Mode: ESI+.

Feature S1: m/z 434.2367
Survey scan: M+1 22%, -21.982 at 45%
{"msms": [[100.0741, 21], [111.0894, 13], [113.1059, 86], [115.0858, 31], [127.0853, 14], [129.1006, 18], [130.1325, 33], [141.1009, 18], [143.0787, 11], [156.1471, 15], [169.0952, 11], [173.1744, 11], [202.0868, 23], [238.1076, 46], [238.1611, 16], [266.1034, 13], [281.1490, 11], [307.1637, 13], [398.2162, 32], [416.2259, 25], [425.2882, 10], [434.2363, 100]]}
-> Neutral losses: H2O to 416.2259, 2 H2O to 398.2162. Low-mass fragments fit 173.1744 C8H21N4+, 130.1325 C6H16N3+, 115.0858 C5H11N2O+, 113.1059 C6H13N2+. Eluted at 323 s. CE 32.

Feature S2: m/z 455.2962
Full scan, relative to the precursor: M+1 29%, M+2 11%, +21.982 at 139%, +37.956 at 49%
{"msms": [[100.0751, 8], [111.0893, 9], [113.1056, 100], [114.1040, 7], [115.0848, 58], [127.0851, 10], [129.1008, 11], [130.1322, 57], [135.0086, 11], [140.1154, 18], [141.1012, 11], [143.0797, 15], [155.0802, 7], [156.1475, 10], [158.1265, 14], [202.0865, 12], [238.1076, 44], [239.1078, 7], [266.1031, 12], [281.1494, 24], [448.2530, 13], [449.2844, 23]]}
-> Low-mass fragments fit 158.1265 C7H16N3O+, 156.1475 C8H18N3+, 143.0797 C6H11N2O2+, 130.1322 C6H16N3+, 115.0848 C5H11N2O+, 113.1056 C6H13N2+, 100.0751 C5H10NO+. Eluted at 327 s. CE 34.

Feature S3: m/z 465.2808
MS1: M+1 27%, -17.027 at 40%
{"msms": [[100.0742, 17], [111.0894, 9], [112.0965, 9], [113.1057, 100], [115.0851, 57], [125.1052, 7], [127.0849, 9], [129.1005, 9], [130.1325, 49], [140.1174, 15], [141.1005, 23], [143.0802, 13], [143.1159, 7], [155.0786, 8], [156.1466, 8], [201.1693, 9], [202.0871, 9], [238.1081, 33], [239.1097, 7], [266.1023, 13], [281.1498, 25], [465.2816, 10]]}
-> Low-mass fragments fit 143.0802 C6H11N2O2+, 130.1325 C6H16N3+, 115.0851 C5H11N2O+, 113.1057 C6H13N2+. Eluted at 319 s. CE 35.

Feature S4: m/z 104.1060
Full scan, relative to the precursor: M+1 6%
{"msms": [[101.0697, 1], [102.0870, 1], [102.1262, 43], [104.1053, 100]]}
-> Best ion formula, uncertain: C5H14NO+. Possibly formed in the source. Eluted at 319 s. CE 6.

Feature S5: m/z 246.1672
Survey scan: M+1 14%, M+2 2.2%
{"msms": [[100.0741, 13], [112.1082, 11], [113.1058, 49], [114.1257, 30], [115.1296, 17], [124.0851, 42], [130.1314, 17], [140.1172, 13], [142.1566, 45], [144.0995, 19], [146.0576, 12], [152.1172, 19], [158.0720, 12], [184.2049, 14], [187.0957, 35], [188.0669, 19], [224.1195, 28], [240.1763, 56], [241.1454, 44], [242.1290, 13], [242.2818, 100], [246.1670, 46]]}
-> Neutral losses: C5H8O4 to 114.1257. Low-mass fragments fit 124.0851 C6H10N3+, 113.1058 C6H13N2+. Eluted at 318 s. CE 17.

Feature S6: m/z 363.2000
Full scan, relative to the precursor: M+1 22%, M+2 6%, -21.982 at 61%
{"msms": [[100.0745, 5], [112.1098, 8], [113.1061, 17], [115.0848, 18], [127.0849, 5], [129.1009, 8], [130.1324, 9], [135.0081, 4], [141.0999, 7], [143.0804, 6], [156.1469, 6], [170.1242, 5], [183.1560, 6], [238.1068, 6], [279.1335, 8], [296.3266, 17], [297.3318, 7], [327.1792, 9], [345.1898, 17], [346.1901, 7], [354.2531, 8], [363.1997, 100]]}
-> Neutral losses: H2O to 345.1898, 2 H2O to 327.1792. Low-mass fragments fit 143.0804 C6H11N2O2+, 130.1324 C6H16N3+, 115.0848 C5H11N2O+, 113.1061 C6H13N2+. Eluted at 326 s. CE 27.

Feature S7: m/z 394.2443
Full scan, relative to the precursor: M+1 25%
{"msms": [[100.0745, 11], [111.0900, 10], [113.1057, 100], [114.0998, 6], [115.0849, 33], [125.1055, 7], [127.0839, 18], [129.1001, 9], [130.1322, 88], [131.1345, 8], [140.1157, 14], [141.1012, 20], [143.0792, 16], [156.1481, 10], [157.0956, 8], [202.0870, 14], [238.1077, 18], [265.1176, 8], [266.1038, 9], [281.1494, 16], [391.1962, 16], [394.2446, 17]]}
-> Low-mass fragments fit 156.1481 C8H18N3+, 130.1322 C6H16N3+, 125.1055 C7H13N2+, 115.0849 C5H11N2O+, 113.1057 C6H13N2+, 111.0900 C6H11N2+. Eluted at 324 s. CE 29.

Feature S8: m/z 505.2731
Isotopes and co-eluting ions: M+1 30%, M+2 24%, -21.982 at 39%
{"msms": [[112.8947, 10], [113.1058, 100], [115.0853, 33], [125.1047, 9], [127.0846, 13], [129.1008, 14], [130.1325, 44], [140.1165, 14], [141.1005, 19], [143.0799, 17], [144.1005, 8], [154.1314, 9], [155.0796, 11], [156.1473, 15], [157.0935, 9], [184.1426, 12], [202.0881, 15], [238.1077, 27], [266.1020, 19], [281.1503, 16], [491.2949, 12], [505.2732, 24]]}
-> Low-mass fragments fit 156.1473 C8H18N3+, 143.0799 C6H11N2O2+, 140.1165 C7H14N3+, 130.1325 C6H16N3+, 115.0853 C5H11N2O+, 113.1058 C6H13N2+. Eluted at 328 s. CE 38.

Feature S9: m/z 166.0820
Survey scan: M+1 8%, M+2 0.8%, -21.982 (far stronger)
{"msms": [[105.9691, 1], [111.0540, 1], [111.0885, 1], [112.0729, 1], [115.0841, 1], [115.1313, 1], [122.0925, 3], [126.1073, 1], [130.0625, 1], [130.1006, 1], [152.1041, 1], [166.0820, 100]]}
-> Best ion formula, uncertain: C7H13NNaO2+. This scan alone may not settle the call. Eluted at 335 s. CE 11.

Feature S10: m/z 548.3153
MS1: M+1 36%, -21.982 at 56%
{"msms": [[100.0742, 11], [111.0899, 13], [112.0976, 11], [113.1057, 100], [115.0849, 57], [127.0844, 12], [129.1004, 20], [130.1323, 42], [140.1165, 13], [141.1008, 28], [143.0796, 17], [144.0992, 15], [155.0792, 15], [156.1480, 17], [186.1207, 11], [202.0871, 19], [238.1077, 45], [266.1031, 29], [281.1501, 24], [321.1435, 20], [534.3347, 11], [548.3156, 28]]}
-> Low-mass fragments fit 156.1480 C8H18N3+, 143.0796 C6H11N2O2+, 140.1165 C7H14N3+, 130.1323 C6H16N3+, 115.0849 C5H11N2O+, 113.1057 C6H13N2+, 111.0899 C6H11N2+. Eluted at 328 s. CE 41.4.

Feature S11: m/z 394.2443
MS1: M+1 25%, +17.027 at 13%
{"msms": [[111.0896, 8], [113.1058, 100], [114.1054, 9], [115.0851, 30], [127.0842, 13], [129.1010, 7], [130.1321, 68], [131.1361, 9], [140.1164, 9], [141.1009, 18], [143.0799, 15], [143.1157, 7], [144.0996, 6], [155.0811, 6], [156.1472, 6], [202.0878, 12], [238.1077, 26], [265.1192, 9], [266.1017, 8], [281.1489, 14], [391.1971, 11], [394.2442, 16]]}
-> Low-mass fragments fit 143.0799 C6H11N2O2+, 140.1164 C7H14N3+, 130.1321 C6H16N3+, 115.0851 C5H11N2O+, 113.1058 C6H13N2+. Eluted at 332 s. CE 29.

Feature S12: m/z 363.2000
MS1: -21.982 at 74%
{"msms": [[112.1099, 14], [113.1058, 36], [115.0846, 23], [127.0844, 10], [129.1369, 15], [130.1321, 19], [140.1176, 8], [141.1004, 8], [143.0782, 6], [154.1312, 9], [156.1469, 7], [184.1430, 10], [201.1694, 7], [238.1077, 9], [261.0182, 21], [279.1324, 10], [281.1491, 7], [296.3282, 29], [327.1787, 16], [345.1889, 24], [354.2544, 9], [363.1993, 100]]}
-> Neutral losses: H2O to 345.1889, 2 H2O to 327.1787. Low-mass fragments fit 130.1321 C6H16N3+, 129.1369 C7H17N2+, 113.1058 C6H13N2+. Eluted at 335 s. CE 27.

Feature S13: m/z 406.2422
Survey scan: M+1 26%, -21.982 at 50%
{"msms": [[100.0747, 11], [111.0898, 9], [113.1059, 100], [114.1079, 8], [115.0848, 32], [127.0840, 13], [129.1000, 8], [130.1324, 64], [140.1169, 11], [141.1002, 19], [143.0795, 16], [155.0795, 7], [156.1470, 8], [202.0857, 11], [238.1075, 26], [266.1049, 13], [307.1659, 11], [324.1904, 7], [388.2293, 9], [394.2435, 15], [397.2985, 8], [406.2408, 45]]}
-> Low-mass fragments fit 143.0795 C6H11N2O2+, 140.1169 C7H14N3+, 130.1324 C6H16N3+, 115.0848 C5H11N2O+, 113.1059 C6H13N2+, 111.0898 C6H11N2+. Eluted at 328 s. CE 30.

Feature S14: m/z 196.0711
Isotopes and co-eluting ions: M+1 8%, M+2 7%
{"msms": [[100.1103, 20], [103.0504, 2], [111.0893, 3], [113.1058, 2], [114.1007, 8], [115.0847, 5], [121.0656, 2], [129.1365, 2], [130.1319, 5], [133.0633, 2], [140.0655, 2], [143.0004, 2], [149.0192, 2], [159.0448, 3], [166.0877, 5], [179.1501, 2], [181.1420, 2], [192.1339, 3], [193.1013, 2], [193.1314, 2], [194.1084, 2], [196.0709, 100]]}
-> Best ion formula, uncertain: C8H15KNO2+. Another ion of the same compound would help confirm this. Eluted at 322 s. CE 13.

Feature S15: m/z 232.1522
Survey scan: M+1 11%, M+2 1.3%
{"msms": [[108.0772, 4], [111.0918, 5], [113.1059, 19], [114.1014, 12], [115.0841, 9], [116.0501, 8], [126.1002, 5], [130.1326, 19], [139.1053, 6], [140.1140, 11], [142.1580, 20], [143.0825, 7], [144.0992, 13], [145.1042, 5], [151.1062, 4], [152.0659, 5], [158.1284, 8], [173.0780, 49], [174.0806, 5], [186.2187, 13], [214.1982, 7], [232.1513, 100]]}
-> Best ion formula, uncertain: C11H22NO4+. This scan alone may not settle the call. Eluted at 331 s. CE 16.

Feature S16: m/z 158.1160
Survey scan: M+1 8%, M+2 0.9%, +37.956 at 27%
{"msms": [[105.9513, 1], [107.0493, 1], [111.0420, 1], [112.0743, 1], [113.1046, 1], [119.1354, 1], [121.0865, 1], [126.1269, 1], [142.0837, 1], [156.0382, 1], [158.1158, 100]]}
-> Best ion formula, uncertain: C8H16NO2+. This scan alone may not settle the call. Eluted at 326 s. CE 10.

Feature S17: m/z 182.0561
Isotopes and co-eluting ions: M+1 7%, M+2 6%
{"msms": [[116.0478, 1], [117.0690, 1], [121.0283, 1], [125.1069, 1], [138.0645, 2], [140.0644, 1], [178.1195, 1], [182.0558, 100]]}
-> Best ion formula, uncertain: C7H13KNO2+. Another ion of the same compound would help confirm this. Eluted at 331 s. CE 12.1.

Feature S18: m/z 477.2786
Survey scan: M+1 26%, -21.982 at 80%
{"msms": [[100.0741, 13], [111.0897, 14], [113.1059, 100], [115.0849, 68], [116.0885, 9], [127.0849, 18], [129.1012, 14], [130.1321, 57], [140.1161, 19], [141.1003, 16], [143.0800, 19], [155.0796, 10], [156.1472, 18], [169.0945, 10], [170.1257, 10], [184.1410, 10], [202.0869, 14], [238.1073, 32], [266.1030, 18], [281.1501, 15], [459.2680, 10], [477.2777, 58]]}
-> Neutral losses: H2O to 459.2680. Low-mass fragments fit 143.0800 C6H11N2O2+, 140.1161 C7H14N3+, 130.1321 C6H16N3+, 115.0849 C5H11N2O+, 113.1059 C6H13N2+. Eluted at 324 s. CE 36.

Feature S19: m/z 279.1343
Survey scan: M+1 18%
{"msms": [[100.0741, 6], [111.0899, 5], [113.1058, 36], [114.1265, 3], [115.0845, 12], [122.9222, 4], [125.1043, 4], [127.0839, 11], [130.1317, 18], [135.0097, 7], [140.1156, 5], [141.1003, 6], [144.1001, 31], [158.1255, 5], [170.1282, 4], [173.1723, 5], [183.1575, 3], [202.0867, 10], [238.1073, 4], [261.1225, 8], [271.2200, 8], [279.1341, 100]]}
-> Neutral losses: H2O to 261.1225. Low-mass fragments fit 114.1265 C7H16N+, 113.1058 C6H13N2+, 111.0899 C6H11N2+. Eluted at 331 s. CE 20.

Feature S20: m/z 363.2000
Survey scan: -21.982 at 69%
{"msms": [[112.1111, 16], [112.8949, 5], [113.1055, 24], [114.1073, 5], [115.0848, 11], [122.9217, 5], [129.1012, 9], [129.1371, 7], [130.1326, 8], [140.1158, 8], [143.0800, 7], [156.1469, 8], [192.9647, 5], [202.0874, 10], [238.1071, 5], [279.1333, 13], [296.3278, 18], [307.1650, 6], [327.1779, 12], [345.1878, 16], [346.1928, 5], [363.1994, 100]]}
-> Neutral losses: H2O to 345.1878, 2 H2O to 327.1779. Low-mass fragments fit 143.0800 C6H11N2O2+, 130.1326 C6H16N3+, 129.1371 C7H17N2+, 115.0848 C5H11N2O+, 113.1055 C6H13N2+, 112.1111 C7H14N+. Eluted at 318 s. CE 27.

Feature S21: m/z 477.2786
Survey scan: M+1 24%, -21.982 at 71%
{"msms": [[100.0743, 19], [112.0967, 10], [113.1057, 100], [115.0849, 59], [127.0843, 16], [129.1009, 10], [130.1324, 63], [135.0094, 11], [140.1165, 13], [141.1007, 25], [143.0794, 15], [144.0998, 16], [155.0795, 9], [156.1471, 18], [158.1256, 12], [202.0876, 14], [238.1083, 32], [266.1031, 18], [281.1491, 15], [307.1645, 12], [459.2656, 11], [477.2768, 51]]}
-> Low-mass fragments fit 140.1165 C7H14N3+, 130.1324 C6H16N3+, 115.0849 C5H11N2O+, 113.1057 C6H13N2+. Eluted at 332 s. CE 36.

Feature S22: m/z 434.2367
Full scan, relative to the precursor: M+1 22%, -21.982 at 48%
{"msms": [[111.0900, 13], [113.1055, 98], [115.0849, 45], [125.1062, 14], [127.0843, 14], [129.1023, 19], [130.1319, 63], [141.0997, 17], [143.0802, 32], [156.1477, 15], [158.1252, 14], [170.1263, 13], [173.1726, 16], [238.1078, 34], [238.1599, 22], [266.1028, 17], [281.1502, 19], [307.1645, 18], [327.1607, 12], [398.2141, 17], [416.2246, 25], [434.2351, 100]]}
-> Neutral losses: H2O to 416.2246, 2 H2O to 398.2141. Low-mass fragments fit 156.1477 C8H18N3+, 143.0802 C6H11N2O2+, 130.1319 C6H16N3+, 125.1062 C7H13N2+, 115.0849 C5H11N2O+, 113.1055 C6H13N2+, 111.0900 C6H11N2+. Eluted at 331 s. CE 32.

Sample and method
Source: Homo sapiens
MS platform: Agilent 6550 QTOF
Sample: method: HILIC positive mode; material: follicular fluid; fertility status: Control; sample source: Follicular fluid
Study: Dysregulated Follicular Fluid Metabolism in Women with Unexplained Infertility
